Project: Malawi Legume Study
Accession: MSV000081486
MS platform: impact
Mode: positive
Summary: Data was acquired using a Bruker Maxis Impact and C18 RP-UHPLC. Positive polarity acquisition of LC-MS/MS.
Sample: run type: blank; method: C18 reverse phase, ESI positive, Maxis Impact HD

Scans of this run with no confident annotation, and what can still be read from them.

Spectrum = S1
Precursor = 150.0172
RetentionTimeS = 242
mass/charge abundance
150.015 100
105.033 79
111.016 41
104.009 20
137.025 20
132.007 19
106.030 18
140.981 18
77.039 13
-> Losses from the precursor: H2O to 132.007.

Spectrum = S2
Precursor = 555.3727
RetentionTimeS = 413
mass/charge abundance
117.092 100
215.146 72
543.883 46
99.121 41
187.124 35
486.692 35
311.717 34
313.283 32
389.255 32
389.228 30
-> By mass alone: 117.092 C6H13O2+.

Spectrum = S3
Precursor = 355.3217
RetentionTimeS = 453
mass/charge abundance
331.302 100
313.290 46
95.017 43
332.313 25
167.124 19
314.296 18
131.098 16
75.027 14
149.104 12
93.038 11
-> No confident match or formula.

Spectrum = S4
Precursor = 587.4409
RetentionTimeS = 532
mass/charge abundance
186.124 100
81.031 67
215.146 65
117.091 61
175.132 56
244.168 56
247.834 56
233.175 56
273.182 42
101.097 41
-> No annotation.

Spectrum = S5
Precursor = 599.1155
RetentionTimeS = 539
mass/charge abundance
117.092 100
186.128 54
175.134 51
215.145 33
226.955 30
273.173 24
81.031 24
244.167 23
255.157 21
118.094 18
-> By mass alone: 117.092 C6H13O2+.

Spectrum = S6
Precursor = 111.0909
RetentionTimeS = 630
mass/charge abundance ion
111.092 100 precursor
94.064 9 C6H8N+ (loss of NH3)
93.998 4
-> Composition C6H11N2+; not identified further. This scan alone may not settle the call.
